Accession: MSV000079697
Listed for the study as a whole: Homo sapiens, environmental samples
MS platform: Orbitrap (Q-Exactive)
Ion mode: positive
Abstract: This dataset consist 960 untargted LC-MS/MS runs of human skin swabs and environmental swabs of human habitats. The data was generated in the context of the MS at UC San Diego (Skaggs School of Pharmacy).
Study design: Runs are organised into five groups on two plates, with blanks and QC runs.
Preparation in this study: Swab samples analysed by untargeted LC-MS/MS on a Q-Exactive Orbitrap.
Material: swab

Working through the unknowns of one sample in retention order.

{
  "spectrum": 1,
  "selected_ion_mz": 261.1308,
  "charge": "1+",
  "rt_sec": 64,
  "ions": [[85.0661,19],[95.0504,8],[97.1028,20],[99.0453,5],[107.0871,30],[125.0962,81],[126.1003,8],[143.1068,158,"C8H15O2+"],[144.1117,20],[147.0822,5],[149.0249,8],[151.0779,5],[176.0935,5],[199.0665,9],[215.0385,6],[217.0573,8],[217.0786,24],[243.0320,46],[244.0356,8],[245.0730,30],[261.1307,1000,"precursor"]]
}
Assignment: [M+Na]+ of C10H22O6, probably pentaethylene glycol, OCCOCCOCCOCCOCCO. This ion alone may not settle the call. (p = 0.75)

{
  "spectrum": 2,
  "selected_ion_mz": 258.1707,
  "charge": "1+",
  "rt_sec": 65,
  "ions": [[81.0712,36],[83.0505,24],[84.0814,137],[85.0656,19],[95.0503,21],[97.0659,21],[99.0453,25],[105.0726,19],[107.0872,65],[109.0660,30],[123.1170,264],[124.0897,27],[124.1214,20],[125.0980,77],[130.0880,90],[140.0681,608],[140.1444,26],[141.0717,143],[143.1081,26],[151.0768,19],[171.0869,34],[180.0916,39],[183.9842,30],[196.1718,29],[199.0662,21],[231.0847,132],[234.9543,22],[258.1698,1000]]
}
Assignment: Ion formula probably C13H24NO4+.

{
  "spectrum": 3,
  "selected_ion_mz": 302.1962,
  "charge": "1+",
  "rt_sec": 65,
  "ions": [[81.0704,59,"C6H9+"],[84.0813,33],[95.0857,12],[102.0917,1000,"C5H12NO+"],[103.0950,61],[123.0442,13],[123.1170,274,"C9H15+"],[124.1204,29],[128.1070,32],[151.0389,40,"C8H7O3+"],[184.1696,19],[302.1958,730,"precursor"]]
}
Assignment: [M+H]+ of C15H27NO5; best candidate, uncertain: CC1(C)CC(OC(=O)CCC(=O)O)CC(C)(C)N1CCO. (p = 0.66).
Structure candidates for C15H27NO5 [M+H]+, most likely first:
CC1(C)CC(OC(=O)CCC(=O)O)CC(C)(C)N1CCO (0.66)
CC1(C)CC(O)CC(C)(C)N1CCOC(=O)CCC(=O)O (0.05)
CCON1C(C)(C)CC(OC(=O)CCC(=O)O)CC1(C)C (0.04)
CC(O)N1C(C)(C)CC(OC(=O)CCC(=O)O)CC1(C)C (0.03)
none of these (0.22)

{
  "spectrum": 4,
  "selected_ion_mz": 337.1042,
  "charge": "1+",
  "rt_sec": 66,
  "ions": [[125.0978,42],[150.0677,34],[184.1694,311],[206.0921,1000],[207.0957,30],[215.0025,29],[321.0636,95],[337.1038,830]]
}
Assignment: The ion is C18H18NaO5+. This ion alone may not settle the call.

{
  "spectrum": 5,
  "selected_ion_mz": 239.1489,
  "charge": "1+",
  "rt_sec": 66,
  "ions": [[84.9610,82],[89.0602,1000,"C4H9O2+ from *CCOCCO"],[93.0711,31],[95.0505,62],[95.0869,64],[99.0454,61],[105.0713,27],[111.0818,61],[133.0859,427,"C6H13O3+ from *CCOCCOCCO"],[151.0983,36],[163.0775,78],[177.1142,34],[181.0511,34],[194.9435,178],[195.1059,28],[195.1225,214,"C8H19O5+ loss of C2H4O"],[197.0312,34],[199.0659,31],[200.0703,31],[209.0803,29],[216.0577,169],[217.0777,63],[217.9595,144],[221.0833,69],[223.0435,115],[223.0970,53],[234.0688,32],[239.1521,77,"precursor"]]
}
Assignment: [M+H]+ of C10H22O6, probably pentaethylene glycol, OCCOCCOCCOCCOCCO. Likely class: Organooxygen compounds. (p = 0.74).
Structure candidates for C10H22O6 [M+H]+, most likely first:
pentaethylene glycol, OCCOCCOCCOCCOCCO (0.74)
none of these (0.26)

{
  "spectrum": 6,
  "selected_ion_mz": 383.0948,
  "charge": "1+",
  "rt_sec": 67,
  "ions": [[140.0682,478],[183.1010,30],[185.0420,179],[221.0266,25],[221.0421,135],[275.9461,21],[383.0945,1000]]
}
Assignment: The ion is C15H20NaO10+.

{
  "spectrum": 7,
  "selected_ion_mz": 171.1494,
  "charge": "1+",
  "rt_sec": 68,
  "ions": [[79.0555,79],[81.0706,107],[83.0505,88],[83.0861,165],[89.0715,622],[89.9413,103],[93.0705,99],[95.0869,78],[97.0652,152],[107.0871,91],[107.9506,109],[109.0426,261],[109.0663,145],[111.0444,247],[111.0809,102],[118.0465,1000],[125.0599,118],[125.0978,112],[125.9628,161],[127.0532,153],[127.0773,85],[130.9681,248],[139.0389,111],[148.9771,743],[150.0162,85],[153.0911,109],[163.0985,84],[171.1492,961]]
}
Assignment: Ion formula probably C9H19N2O+. This scan alone may not settle the call. Some main peaks are unassigned, so the spectrum may be mixed.

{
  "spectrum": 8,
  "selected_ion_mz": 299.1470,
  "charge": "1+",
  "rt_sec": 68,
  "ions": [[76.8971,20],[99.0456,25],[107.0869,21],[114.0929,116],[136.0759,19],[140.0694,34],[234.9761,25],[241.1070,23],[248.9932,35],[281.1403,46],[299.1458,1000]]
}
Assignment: Ion formula probably C13H24NaO6+. This scan alone may not settle the call.

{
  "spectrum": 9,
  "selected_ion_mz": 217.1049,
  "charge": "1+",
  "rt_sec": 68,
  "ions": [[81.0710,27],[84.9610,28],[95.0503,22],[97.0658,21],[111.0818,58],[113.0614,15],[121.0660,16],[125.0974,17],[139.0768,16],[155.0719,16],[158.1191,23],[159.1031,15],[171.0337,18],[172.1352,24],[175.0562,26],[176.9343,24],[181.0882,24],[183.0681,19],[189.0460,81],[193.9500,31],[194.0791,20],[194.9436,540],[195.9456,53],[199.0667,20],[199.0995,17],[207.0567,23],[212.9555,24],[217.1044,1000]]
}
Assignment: Likely inorganic or metal-containing ion. This scan alone may not settle the call. (p = 0.78)

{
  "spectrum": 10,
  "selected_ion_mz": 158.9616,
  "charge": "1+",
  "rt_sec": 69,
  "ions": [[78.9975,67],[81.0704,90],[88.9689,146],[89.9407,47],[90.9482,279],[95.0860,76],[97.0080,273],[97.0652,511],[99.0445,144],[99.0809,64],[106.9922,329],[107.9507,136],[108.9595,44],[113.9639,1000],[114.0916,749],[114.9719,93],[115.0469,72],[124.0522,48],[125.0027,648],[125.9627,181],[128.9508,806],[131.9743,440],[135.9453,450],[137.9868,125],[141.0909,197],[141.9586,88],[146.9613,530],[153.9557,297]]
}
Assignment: Likely inorganic or metal-containing ion. (p = 0.80)

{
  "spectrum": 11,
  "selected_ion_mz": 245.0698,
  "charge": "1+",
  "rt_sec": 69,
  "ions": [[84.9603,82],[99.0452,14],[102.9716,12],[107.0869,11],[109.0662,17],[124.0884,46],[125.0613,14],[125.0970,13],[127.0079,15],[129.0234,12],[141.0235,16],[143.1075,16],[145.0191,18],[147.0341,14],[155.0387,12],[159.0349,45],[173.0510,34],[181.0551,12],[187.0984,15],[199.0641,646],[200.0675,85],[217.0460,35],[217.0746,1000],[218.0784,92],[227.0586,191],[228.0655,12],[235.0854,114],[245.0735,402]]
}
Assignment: Likely metal adduct ion. (p = 0.85)

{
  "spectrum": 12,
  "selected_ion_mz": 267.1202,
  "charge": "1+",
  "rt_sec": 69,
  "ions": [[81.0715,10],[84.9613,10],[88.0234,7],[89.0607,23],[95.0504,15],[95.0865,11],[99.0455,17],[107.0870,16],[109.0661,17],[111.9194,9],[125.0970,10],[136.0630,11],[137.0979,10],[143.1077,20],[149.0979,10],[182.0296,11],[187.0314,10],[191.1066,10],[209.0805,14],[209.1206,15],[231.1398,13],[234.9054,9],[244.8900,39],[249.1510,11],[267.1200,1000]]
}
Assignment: Ion formula probably C12H20NaO5+. This scan alone may not settle the call.

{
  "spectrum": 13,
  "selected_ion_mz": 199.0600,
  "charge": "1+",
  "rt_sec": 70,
  "ions": [[81.0713,43],[84.9602,48],[86.0615,43],[93.0702,55,"C7H9+"],[95.0496,328,"C6H7O+"],[97.0289,49,"C5H5O2+"],[99.0447,63,"C5H7O2+"],[99.0809,56,"C6H11O+ loss of C3O4"],[100.0762,81],[107.0871,45],[109.0663,61],[111.0820,44],[123.0442,223,"C7H7O2+ loss of C2H4O3"],[128.9525,124],[135.0824,51],[139.0753,74],[140.0467,1000,"C7H8O3+•"],[141.0525,89],[146.9613,72],[153.0909,73],[155.0703,273,"C8H11O3+ loss of CO2"],[163.0775,46],[164.0727,98],[171.0854,77],[181.0497,63,"C9H9O4+ loss of H2O"],[181.0885,93],[194.9436,79],[199.0632,72]]
}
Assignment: [M+H]+ of C9H10O5; a weak lead is Syringic acid, COc1cc(C(=O)O)cc(OC)c1O or something close to it. Likely class: Benzene and substituted derivatives. (p = 0.53).
Structure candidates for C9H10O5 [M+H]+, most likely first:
Syringic acid, COc1cc(C(=O)O)cc(OC)c1O (0.33)
3-Hydroxy-4,5-dimethoxybenzoic acid, COc1cc(C(=O)O)cc(O)c1OC (0.16)
none of these (0.51)

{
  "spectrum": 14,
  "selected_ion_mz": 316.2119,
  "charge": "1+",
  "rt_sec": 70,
  "ions": [[84.0819,42,"C5H10N+"],[99.0450,33],[102.0924,70,"C5H12NO+"],[104.9124,31],[114.0924,112,"C6H12NO+"],[149.0597,214,"C9H9O2+"],[150.0645,126],[159.0672,159,"C10H9NO+•"],[176.0918,219,"C7H14NO4+"],[189.9274,33],[216.1230,862,"C10H18NO4+"],[217.1293,143],[241.9002,34],[258.0797,32],[316.2118,1000,"precursor"]]
}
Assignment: Ion C16H30NO5+, likely [M+H]+ of C16H29NO5; structure open. This scan alone may not settle the call. (p = 0.92).
Structure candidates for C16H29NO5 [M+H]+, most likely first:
COC(=O)CCC(=O)OCCN1C(C)(C)CC(O)CC1(C)C (0.44)
C=C(CC(=O)OC)OOCCN1C(C)(C)CC(O)CC1(C)C (0.05)
COC(=O)CCC(=O)OCCN1C(C)(C)CCC(O)C1(C)C (0.03)
none of these (0.48)

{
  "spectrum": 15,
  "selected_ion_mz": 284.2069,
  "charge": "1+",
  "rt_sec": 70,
  "ions": [[89.0602,646,"C4H9O2+"],[90.0640,25],[95.0501,19],[114.0927,17],[121.0658,23],[125.0977,28],[133.0858,652,"C6H13O3+"],[134.0907,34],[151.0979,36],[173.0128,21],[177.1144,109],[195.1253,73],[199.0660,33],[217.0783,93],[239.1488,1000,"C10H23O6+ loss of C2H7N"],[240.1560,143],[240.2355,72],[245.0726,72],[253.0881,36],[266.1505,19],[267.1248,24]]
}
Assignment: [M+NH4]+ of C12H26O6; best candidate, uncertain: 3,6,9,12,15-Pentaoxaheptadecan-1-ol, CCOCCOCCOCCOCCOCCO. Likely class: Organooxygen compounds. (p = 0.54).
Structure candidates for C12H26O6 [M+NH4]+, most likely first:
3,6,9,12,15-Pentaoxaheptadecan-1-ol, CCOCCOCCOCCOCCOCCO (0.54)
none of these (0.46)

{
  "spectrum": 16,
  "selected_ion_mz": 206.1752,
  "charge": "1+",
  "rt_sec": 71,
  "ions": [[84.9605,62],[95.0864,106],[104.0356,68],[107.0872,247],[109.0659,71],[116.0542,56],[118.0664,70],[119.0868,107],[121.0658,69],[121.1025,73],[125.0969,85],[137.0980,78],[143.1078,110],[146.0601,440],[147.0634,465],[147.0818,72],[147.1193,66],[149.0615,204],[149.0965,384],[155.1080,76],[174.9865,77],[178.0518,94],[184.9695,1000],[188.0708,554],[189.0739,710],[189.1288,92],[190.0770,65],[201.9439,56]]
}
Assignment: Ion formula probably C10H24NO3+. Some main peaks are unassigned, so the spectrum may be mixed.

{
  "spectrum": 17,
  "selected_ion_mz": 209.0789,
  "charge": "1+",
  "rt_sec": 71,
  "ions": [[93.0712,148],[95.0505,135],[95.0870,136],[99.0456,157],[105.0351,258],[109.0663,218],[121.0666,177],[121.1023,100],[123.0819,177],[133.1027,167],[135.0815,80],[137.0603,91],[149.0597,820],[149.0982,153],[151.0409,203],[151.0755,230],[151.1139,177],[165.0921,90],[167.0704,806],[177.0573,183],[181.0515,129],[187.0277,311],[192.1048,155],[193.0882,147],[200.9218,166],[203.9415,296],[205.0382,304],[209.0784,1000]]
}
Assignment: Ion formula probably C9H14NaO4+. This scan alone may not settle the call.

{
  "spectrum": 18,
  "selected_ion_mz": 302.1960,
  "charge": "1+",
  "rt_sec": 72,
  "ions": [[81.0708,33],[93.0708,27],[102.0917,1000,"C5H12NO+"],[123.0444,213,"C7H7O2+"],[123.1184,228],[137.0602,173,"C8H9O2+"],[139.0408,116],[147.0455,88],[151.0389,701,"C8H7O3+"],[152.0430,32],[163.0404,33],[165.0564,53],[173.0962,25],[181.0518,109],[183.1022,28],[193.0516,55],[285.0784,47],[302.1961,630,"precursor"]]
}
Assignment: [M+H]+ of C15H27NO5; best candidate, uncertain: CC1(C)CC(OC(=O)CCC(=O)O)CC(C)(C)N1CCO. (p = 0.70).
Structure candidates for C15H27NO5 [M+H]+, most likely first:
CC1(C)CC(OC(=O)CCC(=O)O)CC(C)(C)N1CCO (0.70)
none of these (0.30)

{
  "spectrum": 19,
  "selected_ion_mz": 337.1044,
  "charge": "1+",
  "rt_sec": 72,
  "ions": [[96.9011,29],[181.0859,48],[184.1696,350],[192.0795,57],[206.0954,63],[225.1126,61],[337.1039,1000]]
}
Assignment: The ion is C18H18NaO5+. This ion alone may not settle the call.
